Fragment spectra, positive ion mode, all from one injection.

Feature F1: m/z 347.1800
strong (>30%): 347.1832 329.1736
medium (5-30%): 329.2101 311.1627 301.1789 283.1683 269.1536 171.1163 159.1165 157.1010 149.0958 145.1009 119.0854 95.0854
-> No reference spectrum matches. No confident formula. Small ions: 171.1163 C13H15+, 159.1165 C12H15+, 157.1010 C12H13+, 149.0958 C10H13O+, 145.1009 C11H13+, 119.0854 C9H11+, 95.0854 C7H11+. Retention 8.2 min.

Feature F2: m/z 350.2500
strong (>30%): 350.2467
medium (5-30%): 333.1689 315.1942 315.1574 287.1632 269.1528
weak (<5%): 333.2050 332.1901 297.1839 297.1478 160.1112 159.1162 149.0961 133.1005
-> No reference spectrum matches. No confident formula. Small ions: 160.1112 C11H14N+, 159.1162 C12H15+, 149.0961 C10H13O+, 133.1005 C10H13+. Retention 7.8 min.

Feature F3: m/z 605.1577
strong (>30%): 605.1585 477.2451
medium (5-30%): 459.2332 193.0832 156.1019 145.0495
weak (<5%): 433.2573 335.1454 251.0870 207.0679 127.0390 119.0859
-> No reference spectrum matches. No confident formula. Small ions: 156.1019 C8H14NO2+, 145.0495 C6H9O4+. Retention 7.9 min.

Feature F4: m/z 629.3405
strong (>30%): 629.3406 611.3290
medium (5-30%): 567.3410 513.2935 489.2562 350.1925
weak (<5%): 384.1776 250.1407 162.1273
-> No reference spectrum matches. Tentative formulas, best first: C32H50N2NaO9+ 0.26. Losses from the precursor: H2O to 611.3290. Retention 8.2 min.

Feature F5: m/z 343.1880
strong (>30%): 343.1883 [C14H32O7P+ (precursor)] 243.0987 [C8H20O6P+ (loss of C6H12O)] 143.0101 [C2H8O5P+] 124.9996 [C2H6O4P+] 101.0959 [C6H13O+] 98.9840 [H4O4P+] 83.0855 [C6H11+]
medium (5-30%): 325.1785 299.1601 [C12H28O6P+ (loss of C2H4O)] 199.0726 [C6H16O5P+ (loss of C8H16O2)] 187.0361 [C4H12O6P+ (loss of C10H20O)] 169.0258 [C4H10O5P+ (loss of C10H22O2)] 95.0855 [C7H11+] 89.0596 [C4H9O2+]
-> [M+H]+ of C14H31O7P; best candidate, uncertain: bis(2-butoxyethyl) 2-hydroxyethyl phosphate, CCCCOCCOP(=O)(OCCO)OCCOCCCC. Likely class: Organic phosphoric acids and derivatives. Confidence 0.62. Retention 8.1 min.
Possible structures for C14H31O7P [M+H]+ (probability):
bis(2-butoxyethyl) 2-hydroxyethyl phosphate, CCCCOCCOP(=O)(OCCO)OCCOCCCC: 0.62
CCCCOCCOCCOP(=O)(O)OCCOCCCC (in silico): 0.05
something else: 0.33

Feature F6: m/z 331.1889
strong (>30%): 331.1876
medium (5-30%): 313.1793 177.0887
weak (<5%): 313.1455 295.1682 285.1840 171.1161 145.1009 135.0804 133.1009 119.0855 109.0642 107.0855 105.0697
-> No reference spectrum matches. No confident formula. Losses from the precursor: 2 H2O to 295.1682, CH2O2 to 285.1840. Small ions: 171.1161 C13H15+, 145.1009 C11H13+, 135.0804 C9H11O+, 133.1009 C10H13+, 119.0855 C9H11+, 109.0642 C7H9O+, 107.0855 C8H11+, 105.0697 C8H9+. Retention 7.8 min.

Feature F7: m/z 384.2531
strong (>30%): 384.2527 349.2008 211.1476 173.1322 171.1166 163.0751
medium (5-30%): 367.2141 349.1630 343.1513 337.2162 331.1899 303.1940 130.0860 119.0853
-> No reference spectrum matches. Tentative formulas, best first: C24H34NO3+ 0.65. The first would be C24H33NO3 as [M+H]+. If C24H34NO3+: assigned ions: 337.2162 C23H29O2+, 303.1940 C19H27O3+, 211.1476 C16H19+, 173.1322 C13H17+, 171.1166 C13H15+, 163.0751 C10H11O2+, 130.0860 C6H12NO2+, 119.0853 C9H11+. Retention 7.9 min.

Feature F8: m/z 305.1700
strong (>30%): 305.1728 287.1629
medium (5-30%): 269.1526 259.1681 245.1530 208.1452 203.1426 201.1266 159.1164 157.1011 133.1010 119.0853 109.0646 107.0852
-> Probably not a sample metabolite as such: calcium adduct ion, CaC13H31NO2S+. Confidence 0.53. Retention 8.2 min.

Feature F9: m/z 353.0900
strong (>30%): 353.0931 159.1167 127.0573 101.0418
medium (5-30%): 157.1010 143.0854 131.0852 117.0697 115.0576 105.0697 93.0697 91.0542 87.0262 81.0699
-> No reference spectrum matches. Tentative formulas, best first: C13H21O9S+ 0.89. If C13H21O9S+: main product ions: 159.1167 C12H15+, 157.1010 C12H13+, 143.0854 C11H11+, 131.0852 C10H11+, 127.0573 C7H11S+, 117.0697 C9H9+, 115.0576 C6H11S+, 105.0697 C8H9+, 101.0418 C5H9S+, 93.0697 C7H9+, 91.0542 C7H7+, 87.0262 C4H7S+, 81.0699 C6H9+. Retention 7.9 min.

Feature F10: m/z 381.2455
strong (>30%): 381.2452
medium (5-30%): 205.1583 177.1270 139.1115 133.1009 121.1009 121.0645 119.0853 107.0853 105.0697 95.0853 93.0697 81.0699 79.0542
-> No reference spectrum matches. Tentative formulas, best first: C22H37O3S+ 0.55. If C22H37O3S+: fragments: 205.1583 C14H21O+, 177.1270 C12H17O+, 139.1115 C9H15O+, 133.1009 C10H13+, 121.1009 C9H13+, 121.0645 C8H9O+, 119.0853 C9H11+, 107.0853 C8H11+, 105.0697 C8H9+, 95.0853 C7H11+, 93.0697 C7H9+, 81.0699 C6H9+, 79.0542 C6H7+. Retention 8.2 min.

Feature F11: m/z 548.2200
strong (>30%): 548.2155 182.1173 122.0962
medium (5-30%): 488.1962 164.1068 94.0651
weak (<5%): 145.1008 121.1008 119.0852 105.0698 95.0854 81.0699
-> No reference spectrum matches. Tentative formulas, best first: C20H38NO16+ 0.34. Small ions: 164.1068 C10H14NO+, 122.0962 C8H12N+, 94.0651 C6H8N+. Retention 7.9 min.

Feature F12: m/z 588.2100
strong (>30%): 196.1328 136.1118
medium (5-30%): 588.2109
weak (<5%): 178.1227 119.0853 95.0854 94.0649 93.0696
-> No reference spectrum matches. Tentative formulas, best first: C26H38NO12S+ 0.21. Small ions: 136.1118 C9H14N+. Retention 7.8 min.

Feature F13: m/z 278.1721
strong (>30%): 278.1729 [C14H25NNaO3+ (precursor)] 191.1427 [C13H19O+ (loss of CH6NNaO2)]
medium (5-30%): 261.1476 246.1460 [C13H21NNaO2+ (loss of CH4O)] 243.1381 236.2004 219.1739 163.1114 [C11H15O+ (loss of C3H10NNaO2)] 135.1167 [C10H15+ (loss of C4H10NNaO3)] 88.0756 [C4H10NO+ (loss of C10H15NaO2)]
weak (<5%): 201.1642 151.1115 [C10H15O+ (loss of C4H10NNaO2)] 133.1008 [C10H13+ (loss of C4H12NNaO3)] 95.0854 [C7H11+ (loss of C7H14NNaO3)]
-> Likely formula C14H25NO3 ([M+Na]+, ion C14H25NNaO3+). This ion alone may not settle the call. Confidence 0.84. Retention 8.0 min.

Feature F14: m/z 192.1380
strong (>30%): 192.1378 [C12H18NO+ (precursor)] 119.0489 [C8H7O+ (loss of C4H11N)] 94.0650 [C6H8N+ (loss of C6H10O)]
medium (5-30%): 128.0190 100.0755 [C5H10NO+ (loss of C7H8)]
weak (<5%): 91.0541
-> [M+H]+ of C12H17NO, probably DEET, CCN(CC)C(=O)c1cccc(C)c1. Likely class: Benzene and substituted derivatives. Confidence 0.87. Retention 7.8 min.
Possible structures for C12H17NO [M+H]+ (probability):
DEET, CCN(CC)C(=O)c1cccc(C)c1: 0.87
something else: 0.13

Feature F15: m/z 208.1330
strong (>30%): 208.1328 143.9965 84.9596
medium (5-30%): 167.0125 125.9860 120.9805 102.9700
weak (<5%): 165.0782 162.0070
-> Tentative composition C12H18NO2+. The call may need more than this one scan. Much of the strong signal is not assigned to this ion. Retention 8.0 min.

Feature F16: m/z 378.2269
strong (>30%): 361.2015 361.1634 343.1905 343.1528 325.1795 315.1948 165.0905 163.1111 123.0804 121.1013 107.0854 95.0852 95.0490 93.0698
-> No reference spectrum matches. No confident formula. Losses from the precursor: H2O + NH3 to 343.1905. Small ions: 163.1111 C11H15O+, 123.0804 C8H11O+, 121.1013 C9H13+, 107.0854 C8H11+, 95.0852 C7H11+, 95.0490 C6H7O+, 93.0698 C7H9+. Retention 8.2 min.

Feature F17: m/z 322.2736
strong (>30%): 322.2733 [C20H36NO2+ (precursor)]
medium (5-30%): 305.1731 290.2470 [C19H32NO+ (loss of CH4O)] 287.1633 198.1487 [C11H20NO2+ (loss of C9H16)] 138.1275 [C9H16N+ (loss of C11H20O2)]
weak (<5%): 305.1372 304.1931 269.1530 259.1679 245.1534 241.1582 159.1165 [C12H15+ (loss of C8H21NO2)] 107.0855 [C8H11+]
-> Likely formula C20H35NO2 ([M+H]+, ion C20H36NO2+). Confidence 0.87. Retention 7.9 min.
Possible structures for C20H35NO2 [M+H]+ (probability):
CCC(OC)C(C)=CCC(C)C=C1CN2CCCC2C(C)(O)C1: 0.10
something else: 0.90

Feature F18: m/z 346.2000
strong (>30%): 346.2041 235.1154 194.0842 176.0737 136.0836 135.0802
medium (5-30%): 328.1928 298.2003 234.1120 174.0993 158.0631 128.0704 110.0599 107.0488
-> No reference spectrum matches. No confident formula. Small ions: 135.0802 C9H11O+, 128.0704 C6H10NO2+, 110.0599 C6H8NO+, 107.0488 C7H7O+. Retention 8.1 min.

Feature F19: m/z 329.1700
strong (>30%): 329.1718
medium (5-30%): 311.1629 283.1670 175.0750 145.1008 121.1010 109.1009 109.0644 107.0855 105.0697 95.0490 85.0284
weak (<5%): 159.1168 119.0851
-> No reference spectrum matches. No confident formula. Small ions: 159.1168 C12H15+, 145.1008 C11H13+, 121.1010 C9H13+, 119.0851 C9H11+, 109.1009 C8H13+, 109.0644 C7H9O+, 107.0855 C8H11+, 105.0697 C8H9+, 95.0490 C6H7O+, 85.0284 C4H5O2+. Retention 7.8 min.

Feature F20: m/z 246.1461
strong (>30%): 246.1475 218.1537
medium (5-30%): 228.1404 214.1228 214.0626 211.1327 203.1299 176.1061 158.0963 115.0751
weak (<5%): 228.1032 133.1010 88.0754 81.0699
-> Ion formula C13H21NNaO2+; adduct and structure open. This ion alone may not settle the call. Retention 8.0 min.

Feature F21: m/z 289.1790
strong (>30%): 289.1790 [C18H25O3+ (precursor)] 271.1706 212.1360
medium (5-30%): 271.1330 231.1374 [C15H19O2+ (loss of C3H6O)] 229.1581 [C16H21O+ (loss of C2H4O2)] 229.1215 [C15H17O2+ (loss of C3H8O)] 213.1270 [C15H17O+ (loss of C3H8O2)] 187.1113 [C13H15O+ (loss of C5H10O2)] 159.1168 [C12H15+ (loss of C6H10O3)] 151.0750 [C9H11O2+ (loss of C9H14O)] 145.1009 [C11H13+ (loss of C7H12O3)] 133.1010 [C10H13+ (loss of C8H12O3)] 109.0647 [C7H9O+ (loss of C11H16O2)]
-> Ion formula C18H25O3+; adduct and structure open. Confidence 0.90. Retention 8.0 min.

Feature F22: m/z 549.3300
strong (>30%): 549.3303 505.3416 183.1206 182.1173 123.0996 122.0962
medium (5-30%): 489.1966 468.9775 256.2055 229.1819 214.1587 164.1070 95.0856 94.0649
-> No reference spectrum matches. No confident formula. Small ions: 164.1070 C10H14NO+, 122.0962 C8H12N+, 95.0856 C7H11+, 94.0649 C6H8N+. Retention 7.9 min.

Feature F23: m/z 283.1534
strong (>30%): 223.1324 [C13H19O3+ (loss of C2H4O2)] 205.1218 [C13H17O2+ (loss of C2H6O3)] 181.1218 [C11H17O2+ (loss of C4H6O3)] 125.0958 [C8H13O+ (loss of C7H10O4)] 107.0853 [C8H11+ (loss of C7H12O5)]
medium (5-30%): 187.1115 [C13H15O+ (loss of C2H8O4)] 155.1063 [C9H15O2+ (loss of C6H8O3)] 149.0594 [C9H9O2+ (loss of C6H14O3)] 145.1008 [C11H13+ (loss of C4H10O5)] 141.0543 [C7H9O3+ (loss of C8H14O2)] 139.1114 [C9H15O+ (loss of C6H8O4)] 139.0751 [C8H11O2+ (loss of C7H12O3)] 85.0284 [C4H5O2+ (loss of C11H18O3)] 83.0855 [C6H11+]
-> Likely formula C15H22O5 ([M+H]+, ion C15H23O5+). Confidence 0.89. Retention 7.9 min.

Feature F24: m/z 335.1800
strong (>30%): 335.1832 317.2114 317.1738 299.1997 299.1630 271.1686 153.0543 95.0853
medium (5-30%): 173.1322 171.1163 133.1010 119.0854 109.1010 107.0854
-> Probably not a sample metabolite as such: calcium adduct ion, CaC14H33NO3S+. Confidence 0.52. Retention 7.9 min.

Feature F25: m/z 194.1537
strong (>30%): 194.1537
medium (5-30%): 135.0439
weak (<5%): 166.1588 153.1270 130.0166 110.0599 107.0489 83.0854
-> Tentative composition C12H20NO+. Retention 8.0 min.

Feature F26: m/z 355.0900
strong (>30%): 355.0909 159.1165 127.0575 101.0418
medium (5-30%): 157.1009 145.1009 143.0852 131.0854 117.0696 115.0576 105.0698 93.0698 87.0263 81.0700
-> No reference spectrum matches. Tentative formulas, best first: C22H15N2OS+ 0.40. Small ions: 145.1009 C11H13+, 143.0852 C11H11+, 131.0854 C10H11+, 117.0696 C9H9+, 105.0698 C8H9+, 93.0698 C7H9+, 81.0700 C6H9+. Retention 7.9 min.

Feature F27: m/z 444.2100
strong (>30%): 234.1120 [C13H16NO3+]
medium (5-30%): 427.1852 [C23H27N2O6+ (loss of NH3)] 173.0957 [C12H13O+] 161.0958 [C11H13O+] 135.0801 [C9H11O+]
weak (<5%): 147.0801 145.1009 100.0391
-> [M+NH4]+ of C23H26N2O6, probably CC(C)(c1ccc(OCC2CNC(=O)O2)cc1)c1ccc(OCC2CNC(=O)O2)cc1. Likely class: Benzene and substituted derivatives. Confidence 0.73. Retention 8.0 min.
Possible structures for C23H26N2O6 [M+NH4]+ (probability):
CC(C)(c1ccc(OCC2CNC(=O)O2)cc1)c1ccc(OCC2CNC(=O)O2)cc1: 0.73
something else: 0.27

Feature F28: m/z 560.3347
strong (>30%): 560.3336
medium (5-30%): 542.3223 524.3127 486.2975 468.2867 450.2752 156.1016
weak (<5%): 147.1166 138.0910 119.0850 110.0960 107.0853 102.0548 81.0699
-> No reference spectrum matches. Tentative formulas, best first: C28H51NO8P+ 0.83. The first would be C28H50NO8P as [M+H]+. If C28H51NO8P+: main product ions: 542.3223 C28H49NO7P+, 524.3127 C28H47NO6P+, 486.2975 C25H45NO6P+, 468.2867 C25H43NO5P+, 450.2752 C25H41NO4P+, 156.1016 C8H14NO2+, 147.1166 C11H15+, 138.0910 C8H12NO+, 119.0850 C9H11+, 110.0960 C7H12N+, 107.0853 C8H11+, 102.0548 C4H8NO2+, 81.0699 C6H9+. Losses from the precursor: H2O to 542.3223, 2 H2O to 524.3127. Retention 7.8 min.

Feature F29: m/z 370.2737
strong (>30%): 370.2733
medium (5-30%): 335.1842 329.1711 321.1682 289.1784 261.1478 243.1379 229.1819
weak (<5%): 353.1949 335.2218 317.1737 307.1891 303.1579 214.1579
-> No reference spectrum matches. No confident formula. Retention 8.2 min.
